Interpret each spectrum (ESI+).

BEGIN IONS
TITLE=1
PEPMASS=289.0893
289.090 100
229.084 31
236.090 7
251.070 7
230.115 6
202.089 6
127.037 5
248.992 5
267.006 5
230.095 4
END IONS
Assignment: Tentative composition C10H18NaO8+. This spectrum alone may not be enough to confirm it. Observed at 1.4 min.

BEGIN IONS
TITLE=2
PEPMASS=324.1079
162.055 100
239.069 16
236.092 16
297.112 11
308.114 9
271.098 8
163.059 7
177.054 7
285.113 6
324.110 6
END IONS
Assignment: Ion C15H18NO7+, likely [M+H]+ of C15H17NO7; structure open. Observed at 1.3 min.
Assigned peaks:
162.055 C9H8NO2+
177.054 C10H9O3+
236.092 C12H14NO4+ (loss of C3H4O3)
324.110 C15H18NO7+ (precursor)

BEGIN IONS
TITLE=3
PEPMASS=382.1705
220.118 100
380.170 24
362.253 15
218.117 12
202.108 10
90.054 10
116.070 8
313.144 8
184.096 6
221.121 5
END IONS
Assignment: [M+H]+ of C15H27NO10; a weak lead is CC(C)(COC1OC(CO)C(O)C(O)C1O)C(O)C(=O)NCCC(=O)O or something close to it. Class: Fatty Acyls. Observed at 1.2 min.
Assigned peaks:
90.054 C3H8NO2+
116.070 C5H10NO2+
184.096 C9H14NO3+
202.108 C9H16NO4+
218.117 C13H16NO2+
220.118 C9H18NO5+
Candidates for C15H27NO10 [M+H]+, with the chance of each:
CC(C)(COC1OC(CO)C(O)C(O)C1O)C(O)C(=O)NCCC(=O)O 0.18
not listed 0.82

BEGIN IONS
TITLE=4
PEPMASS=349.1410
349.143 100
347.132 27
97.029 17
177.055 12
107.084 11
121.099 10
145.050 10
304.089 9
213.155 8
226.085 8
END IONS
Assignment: Low-mass fragments fit 97.029 C5H5O2+. Observed at 1.2 min.

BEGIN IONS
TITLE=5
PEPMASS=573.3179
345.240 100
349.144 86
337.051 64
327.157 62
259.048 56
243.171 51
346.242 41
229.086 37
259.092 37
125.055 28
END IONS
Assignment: No annotation. Observed at 0.9 min.

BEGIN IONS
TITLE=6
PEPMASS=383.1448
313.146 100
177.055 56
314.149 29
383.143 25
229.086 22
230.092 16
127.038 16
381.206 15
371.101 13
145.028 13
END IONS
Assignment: Composition C17H23N2O8+; not identified further. A better scan would help confirm this. Observed at 0.7 min.

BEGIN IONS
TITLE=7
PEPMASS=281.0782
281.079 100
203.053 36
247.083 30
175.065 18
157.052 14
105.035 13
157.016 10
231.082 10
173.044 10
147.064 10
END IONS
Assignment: No confident match or formula. Observed at 1.1 min.

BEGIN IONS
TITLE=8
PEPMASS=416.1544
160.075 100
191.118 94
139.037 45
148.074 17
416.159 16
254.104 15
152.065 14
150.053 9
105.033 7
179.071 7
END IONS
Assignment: Tentative composition C18H26NO10+. A better scan would help confirm this. Some main peaks are unassigned, so the spectrum may be mixed. Observed at 0.8 min.

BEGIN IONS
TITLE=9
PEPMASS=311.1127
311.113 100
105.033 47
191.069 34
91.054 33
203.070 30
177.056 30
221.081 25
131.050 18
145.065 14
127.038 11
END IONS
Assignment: Tentative composition C15H19O7+. Observed at 1.3 min.
Assigned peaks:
91.054 C7H7+
105.033 C7H5O+
127.038 C6H7O3+
131.050 C9H7O+
145.065 C10H9O+
203.070 C12H11O3+
221.081 C12H13O4+ (loss of C3H6O3)
311.113 C15H19O7+ (precursor)

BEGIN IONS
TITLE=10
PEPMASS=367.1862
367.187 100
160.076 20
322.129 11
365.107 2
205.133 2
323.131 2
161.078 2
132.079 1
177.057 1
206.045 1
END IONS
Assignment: [M+H]+ of C18H26N2O6; a weak lead is CN(C)CCc1c[nH]c2ccc(OC3OC(CO)C(O)C(O)C3O)cc12 or something close to it. Observed at 0.7 min.
Assigned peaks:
160.076 C10H10NO+
205.133 C12H17N2O+
322.129 C16H20NO6+ (loss of C2H7N)
367.187 C18H27N2O6+ (precursor)
Candidates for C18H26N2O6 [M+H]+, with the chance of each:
CN(C)CCc1c[nH]c2ccc(OC3OC(CO)C(O)C(O)C3O)cc12 0.54
CN(C)CCc1c[nH]c2cc(OC3OC(CO)C(O)C(O)C3O)ccc12 0.18
not listed 0.28

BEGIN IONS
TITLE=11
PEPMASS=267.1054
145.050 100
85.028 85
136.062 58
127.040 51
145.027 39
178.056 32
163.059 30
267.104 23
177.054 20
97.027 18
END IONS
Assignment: Low-mass fragments fit 85.028 C4H5O2+. Observed at 0.6 min.

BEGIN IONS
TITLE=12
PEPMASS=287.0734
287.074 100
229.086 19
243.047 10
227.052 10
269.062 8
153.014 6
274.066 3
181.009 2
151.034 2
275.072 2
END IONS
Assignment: Ranked ion formulas (unconfirmed): C16H15O3S+, score 0.38. Losses from the precursor: H2O to 269.062, C2H4O2 to 227.052. Observed at 1.2 min.

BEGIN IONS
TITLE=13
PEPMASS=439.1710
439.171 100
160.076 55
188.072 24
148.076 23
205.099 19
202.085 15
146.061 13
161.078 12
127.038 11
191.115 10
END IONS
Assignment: Ion C20H27N2O9+, likely [M+H]+ of C20H26N2O9; structure open. A better scan would help confirm this. Observed at 1.3 min.
Assigned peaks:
146.061 C9H8NO+
148.076 C9H10NO+
160.076 C10H10NO+
439.171 C20H27N2O9+ (precursor)
Candidates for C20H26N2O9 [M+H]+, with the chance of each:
CNCCc1c[nH]c2ccc(OC3OC(COC(=O)CC(=O)O)C(O)C(O)C3O)cc12 (in silico) 0.16
not listed 0.84

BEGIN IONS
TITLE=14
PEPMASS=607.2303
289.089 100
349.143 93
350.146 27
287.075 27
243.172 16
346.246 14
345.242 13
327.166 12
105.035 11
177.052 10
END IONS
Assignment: Ion C35H36NaO8+, likely [M+Na]+ of C35H36O8; structure open. A better scan would help confirm this. Observed at 0.9 min.
Assigned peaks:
177.052 C8H10NaO3+
243.172 C15H24NaO+
289.089 C10H18NaO8+
349.143 C22H21O4+

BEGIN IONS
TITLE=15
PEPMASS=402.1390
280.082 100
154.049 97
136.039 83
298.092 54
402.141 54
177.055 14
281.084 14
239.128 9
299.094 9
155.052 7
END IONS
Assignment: Ion C17H24NO10+, likely [M+H]+ of C17H23NO10; structure open. Observed at 1.3 min.
Assigned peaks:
136.039 C7H6NO2+
154.049 C7H8NO3+
177.055 C10H9O3+
239.128 C13H19O4+
280.082 C13H14NO6+
298.092 C13H16NO7+
402.141 C17H24NO10+ (precursor)
Candidates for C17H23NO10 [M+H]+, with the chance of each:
CC(C)(OC1OC(COC(=O)c2cc(N)ccc2O)C(O)C(O)C1O)C(=O)O (in silico) 0.16
CC(CC(=O)O)OC1OC(COC(=O)c2cc(N)ccc2O)C(O)C(O)C1O (in silico) 0.03
not listed 0.81

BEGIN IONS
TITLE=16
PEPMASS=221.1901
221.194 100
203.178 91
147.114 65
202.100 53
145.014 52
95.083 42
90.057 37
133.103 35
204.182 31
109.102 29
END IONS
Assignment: Losses from the precursor: H2O to 203.178. Observed at 0.8 min.

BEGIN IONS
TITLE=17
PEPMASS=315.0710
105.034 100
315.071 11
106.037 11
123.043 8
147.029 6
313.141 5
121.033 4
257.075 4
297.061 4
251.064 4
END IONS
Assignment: [M+H]+ of C13H14O9; best candidate, uncertain: 2-benzoyloxy-3,4,5-trihydroxyhexanedioic acid, O=C(OC(C(=O)O)C(O)C(O)C(O)C(=O)O)c1ccccc1. Observed at 0.7 min.
Assigned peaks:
105.034 C7H5O+
123.043 C7H7O2+
147.029 C5H7O5+
297.061 C13H13O8+ (loss of H2O)
315.071 C13H15O9+ (precursor)
Candidates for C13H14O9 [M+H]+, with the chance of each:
2-benzoyloxy-3,4,5-trihydroxyhexanedioic acid, O=C(OC(C(=O)O)C(O)C(O)C(O)C(=O)O)c1ccccc1 0.61
not listed 0.39

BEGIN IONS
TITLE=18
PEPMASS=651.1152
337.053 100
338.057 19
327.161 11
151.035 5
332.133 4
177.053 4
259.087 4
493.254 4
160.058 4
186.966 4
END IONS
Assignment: Tentative composition C26H28NaO18+. A better scan would help confirm this. Observed at 0.9 min.
Assigned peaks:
337.053 C13H14NaO9+

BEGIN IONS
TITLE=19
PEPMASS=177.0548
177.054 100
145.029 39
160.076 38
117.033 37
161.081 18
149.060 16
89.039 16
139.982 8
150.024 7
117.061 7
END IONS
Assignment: Composition C10H9O3+; not identified further. Possibly formed in the source. Observed at 0.7 min.

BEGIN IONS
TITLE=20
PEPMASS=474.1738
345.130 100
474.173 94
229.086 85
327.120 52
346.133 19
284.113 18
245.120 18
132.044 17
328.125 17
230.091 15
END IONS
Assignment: [M+H]+ of C20H23N7O7; a weak lead is Folinic acid, Nc1nc(=O)c2c([nH]1)NCC(CNc1ccc(C(=O)NC(CCC(=O)O)C(=O)O)cc1)N2C=O or something close to it. A better scan would help confirm this. Observed at 1.3 min.
Assigned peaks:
132.044 C8H6NO+
229.086 C14H13O3+
284.113 C13H18NO6+
327.120 C15H15N6O3+
345.130 C15H17N6O4+
474.173 C20H24N7O7+ (precursor)
Candidates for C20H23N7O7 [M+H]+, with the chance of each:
Folinic acid, Nc1nc(=O)c2c([nH]1)NCC(CNc1ccc(C(=O)NC(CCC(=O)O)C(=O)O)cc1)N2C=O 0.24
10-Formyltetrahydrofolate, Nc1nc2c(c(=O)[nH]1)NC(CN(C=O)c1ccc(C(=O)NC(CCC(=O)O)C(=O)O)cc1)CN2 0.17
CN1C(=O)c2nc(N)nc(=O)n2CC1CNc1ccc(C(=O)NC(CCC(=O)O)C(=O)O)cc1 0.04
not listed 0.55

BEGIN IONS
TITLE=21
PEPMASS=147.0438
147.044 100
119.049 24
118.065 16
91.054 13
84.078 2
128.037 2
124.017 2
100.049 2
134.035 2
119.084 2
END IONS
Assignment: Composition C9H7O2+; not identified further. A better scan would help confirm this. Observed at 1.2 min.
Assigned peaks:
91.054 C7H7+ (loss of C2O2)
119.049 C8H7O+ (loss of CO)
147.044 C9H7O2+ (precursor)

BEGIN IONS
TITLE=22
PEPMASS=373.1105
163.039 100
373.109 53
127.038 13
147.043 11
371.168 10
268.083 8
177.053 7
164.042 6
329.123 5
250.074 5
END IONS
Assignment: Tentative composition C14H22NaO10+. A better scan would help confirm this. Observed at 1.3 min.
Assigned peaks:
127.038 C6H7O3+
163.039 C9H7O3+
373.109 C14H22NaO10+ (precursor)

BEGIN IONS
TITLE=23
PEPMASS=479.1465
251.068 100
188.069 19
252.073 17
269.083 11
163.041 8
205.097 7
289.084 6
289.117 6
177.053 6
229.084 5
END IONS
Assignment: Composition C28H24NaO6+; not identified further. A better scan would help confirm this. Observed at 1.2 min.
Assigned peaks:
177.053 C8H10NaO3+
229.084 C12H14NaO3+
251.068 C14H12NaO3+
289.084 C17H14NaO3+

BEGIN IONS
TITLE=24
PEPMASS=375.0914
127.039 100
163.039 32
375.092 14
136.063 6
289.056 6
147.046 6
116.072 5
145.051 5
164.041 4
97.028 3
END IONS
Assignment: Ranked ion formulas (unconfirmed): C14H14F3N4O5+, score 0.09. Low-mass fragments fit 127.039 C6H7O3+. Observed at 1.0 min.

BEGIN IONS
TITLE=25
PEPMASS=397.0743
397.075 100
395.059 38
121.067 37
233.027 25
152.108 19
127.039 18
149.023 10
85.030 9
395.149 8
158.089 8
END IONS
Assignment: Tentative composition C15H18NaO11+. This ion alone may not settle the call. Observed at 1.1 min.

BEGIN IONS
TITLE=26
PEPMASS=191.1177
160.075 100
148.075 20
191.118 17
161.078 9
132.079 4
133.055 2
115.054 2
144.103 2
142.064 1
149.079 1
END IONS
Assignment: [M+H]+ of C11H14N2O, probably N-Methylserotonin, CNCCc1c[nH]c2ccc(O)cc12. Class: Indoles and derivatives. Observed at 0.8 min.
Assigned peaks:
148.075 C9H10NO+ (loss of C2H5N)
160.075 C10H10NO+ (loss of CH5N)
191.118 C11H15N2O+ (precursor)
Candidates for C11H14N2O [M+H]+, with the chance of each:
N-Methylserotonin, CNCCc1c[nH]c2ccc(O)cc12 0.78
not listed 0.22

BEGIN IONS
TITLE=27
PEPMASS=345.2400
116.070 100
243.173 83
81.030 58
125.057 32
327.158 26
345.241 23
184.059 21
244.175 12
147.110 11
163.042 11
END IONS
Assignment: Tentative composition C20H34NaO3+. A better scan would help confirm this. Observed at 0.8 min.

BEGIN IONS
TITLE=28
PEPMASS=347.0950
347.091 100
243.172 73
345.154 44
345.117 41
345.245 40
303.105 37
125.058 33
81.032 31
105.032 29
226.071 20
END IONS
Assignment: Losses from the precursor: CO2 to 303.105. Observed at 1.1 min.

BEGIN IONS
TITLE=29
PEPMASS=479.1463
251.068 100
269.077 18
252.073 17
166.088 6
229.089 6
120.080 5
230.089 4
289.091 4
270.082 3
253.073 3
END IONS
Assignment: Composition C28H24NaO6+; not identified further. A better scan would help confirm this. Observed at 0.6 min.
Assigned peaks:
251.068 C14H12NaO3+
269.077 C14H14NaO4+

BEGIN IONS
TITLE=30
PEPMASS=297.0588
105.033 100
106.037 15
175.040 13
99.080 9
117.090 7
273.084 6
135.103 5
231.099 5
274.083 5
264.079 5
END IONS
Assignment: Tentative composition C17H13O3S+. A better scan would help confirm this. Observed at 0.7 min.
Assigned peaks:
105.033 C7H5O+

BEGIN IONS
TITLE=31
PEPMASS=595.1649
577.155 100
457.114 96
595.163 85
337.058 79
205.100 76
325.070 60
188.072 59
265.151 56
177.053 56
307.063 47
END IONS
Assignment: Composition C27H31O15+; not identified further. Observed at 1.2 min.

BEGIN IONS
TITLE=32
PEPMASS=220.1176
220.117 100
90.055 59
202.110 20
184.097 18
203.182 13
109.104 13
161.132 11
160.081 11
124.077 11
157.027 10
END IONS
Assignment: [M+H]+ of C9H17NO5; best candidate, uncertain: pantothenic acid, CC(C)(CO)C(O)C(=O)NCCC(=O)O. Observed at 1.1 min.

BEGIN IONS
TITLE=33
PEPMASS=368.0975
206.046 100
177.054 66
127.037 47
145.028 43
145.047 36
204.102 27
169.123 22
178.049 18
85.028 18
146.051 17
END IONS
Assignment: Ion C16H18NO9+, likely [M+H]+ of C16H17NO9; structure open. Observed at 1.2 min.
Assigned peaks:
85.028 C4H5O2+
145.028 C9H5O2+
177.054 C10H9O3+
178.049 C9H8NO3+
204.102 C12H14NO2+
206.046 C10H8NO4+

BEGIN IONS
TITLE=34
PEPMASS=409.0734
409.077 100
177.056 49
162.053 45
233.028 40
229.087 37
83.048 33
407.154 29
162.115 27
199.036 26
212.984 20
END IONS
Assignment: Unassigned. Observed at 0.9 min.

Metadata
Organism or sample type: Citrus sinensis
Acquired on: maXis 4G
Preparation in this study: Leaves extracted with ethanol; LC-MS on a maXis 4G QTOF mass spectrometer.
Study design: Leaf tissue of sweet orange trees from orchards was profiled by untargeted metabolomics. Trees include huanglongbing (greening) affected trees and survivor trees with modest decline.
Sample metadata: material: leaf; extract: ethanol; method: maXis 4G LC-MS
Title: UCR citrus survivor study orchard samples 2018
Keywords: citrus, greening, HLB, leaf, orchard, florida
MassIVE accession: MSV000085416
